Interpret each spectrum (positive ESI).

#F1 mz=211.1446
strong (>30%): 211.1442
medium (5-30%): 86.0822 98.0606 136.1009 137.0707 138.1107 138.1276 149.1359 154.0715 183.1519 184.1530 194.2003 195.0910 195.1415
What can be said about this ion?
Tentatively Cyclo(proline-leucine), CC(C)CC1NC(=O)C2CCCN2C1=O or a related isomer (C11H18N2O2, [M+H]+). Retention time: 8.4 min.

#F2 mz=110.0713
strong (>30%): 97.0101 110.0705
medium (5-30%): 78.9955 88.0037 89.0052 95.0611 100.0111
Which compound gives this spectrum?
Ion formula C5H8N3+; adduct and structure open. A better scan would help confirm this. Retention time: 9.1 min.

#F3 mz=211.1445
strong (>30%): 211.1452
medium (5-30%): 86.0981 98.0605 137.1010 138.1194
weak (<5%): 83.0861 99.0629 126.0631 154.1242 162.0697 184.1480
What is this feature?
Ion C11H19N2O2+, likely [M+H]+ of C11H18N2O2; structure open. Retention time: 8.3 min.

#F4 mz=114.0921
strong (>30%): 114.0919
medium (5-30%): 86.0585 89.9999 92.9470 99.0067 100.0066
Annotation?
Ion formula probably C6H12NO+. A better scan would help confirm this. Retention time: 9.2 min.

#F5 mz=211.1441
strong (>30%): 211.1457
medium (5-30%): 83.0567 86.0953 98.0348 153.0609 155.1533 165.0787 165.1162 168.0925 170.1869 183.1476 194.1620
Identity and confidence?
Ion C11H19N2O2+, likely [M+H]+ of C11H18N2O2; structure open. Retention time: 8.3 min.

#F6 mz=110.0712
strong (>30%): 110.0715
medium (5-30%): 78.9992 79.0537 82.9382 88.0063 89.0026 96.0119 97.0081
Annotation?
Ion formula C5H8N3+; adduct and structure open. A better scan would help confirm this. Retention time: 9.1 min.

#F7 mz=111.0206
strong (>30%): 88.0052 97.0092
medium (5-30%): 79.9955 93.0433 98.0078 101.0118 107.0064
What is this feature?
Ion formula probably C2H8O3P+. A better scan would help confirm this. Much of the strong signal is not assigned to this ion. Retention time: 8.8 min.

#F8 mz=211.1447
strong (>30%): 211.1452 [C11H19N2O2+ (precursor)]
medium (5-30%): 81.0711 [C6H9+ (loss of C5H10N2O2)] 86.0970 [C5H12N+ (loss of C6H7NO2)] 98.0603 [C5H8NO+ (loss of C6H11NO)] 114.0923 [C6H12NO+ (loss of C5H7NO)] 126.0558 [C6H8NO2+ (loss of C5H11N)] 137.0892 138.1258 140.1463 164.0561 168.1394 [C10H18NO+ (loss of HNCO)] 169.1283 183.1503 [C10H19N2O+ (loss of CO)] 185.1120
What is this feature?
Ion C11H19N2O2+, likely [M+H]+ of C11H18N2O2; structure open. Likely class: Carboxylic acids and derivatives. Retention time: 8.9 min.
Chance of each structure for C11H18N2O2 [M+H]+: Cyclo(proline-leucine), CC(C)CC1NC(=O)C2CCCN2C1=O (43%); CCCCC1NC(=O)C2CCCN2C1=O (4%); something else (53%)

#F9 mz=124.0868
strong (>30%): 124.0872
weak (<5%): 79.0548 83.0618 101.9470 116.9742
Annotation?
Ion formula C6H10N3+; adduct and structure open. Retention time: 8.1 min.

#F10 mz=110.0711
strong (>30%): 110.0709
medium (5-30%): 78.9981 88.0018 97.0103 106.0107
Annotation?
Ion C5H8N3+, likely [M+H]+ of C5H7N3; structure open. Retention time: 9.0 min.

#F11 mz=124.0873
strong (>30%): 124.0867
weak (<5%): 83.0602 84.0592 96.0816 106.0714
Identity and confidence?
Ion formula C6H10N3+; adduct and structure open. Retention time: 8.4 min.

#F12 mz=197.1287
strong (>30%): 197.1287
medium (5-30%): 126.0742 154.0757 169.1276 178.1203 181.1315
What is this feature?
Ion C10H17N2O2+, likely [M+H]+ of C10H16N2O2; structure open. Retention time: 8.1 min.

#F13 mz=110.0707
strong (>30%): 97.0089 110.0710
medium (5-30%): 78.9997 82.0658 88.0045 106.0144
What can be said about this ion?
Ion C5H8N3+, likely [M+H]+ of C5H7N3; structure open. Retention time: 9.0 min.

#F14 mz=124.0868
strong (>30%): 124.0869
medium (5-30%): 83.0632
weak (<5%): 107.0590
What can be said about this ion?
Ion formula probably C6H10N3+. A better scan would help confirm this. Retention time: 8.5 min.

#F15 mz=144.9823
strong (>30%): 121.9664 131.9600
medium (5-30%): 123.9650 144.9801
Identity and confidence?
Likely inorganic or metal-containing ion. Retention time: 9.2 min.

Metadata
Organism listed for the study: Homo sapiens
Mass spectrometer: maXis
Study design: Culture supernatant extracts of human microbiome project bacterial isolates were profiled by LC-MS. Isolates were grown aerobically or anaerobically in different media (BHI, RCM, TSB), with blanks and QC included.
Medium: tryptic soy broth
Extract: SPE, 100% methanol elution
Strain: Acidaminococcus sp. D21
Setting: anaerobic
Material: culture supernatant
Method: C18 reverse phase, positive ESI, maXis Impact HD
Dataset: HMP cultures full set
Tags: bacteria, cultures, gut
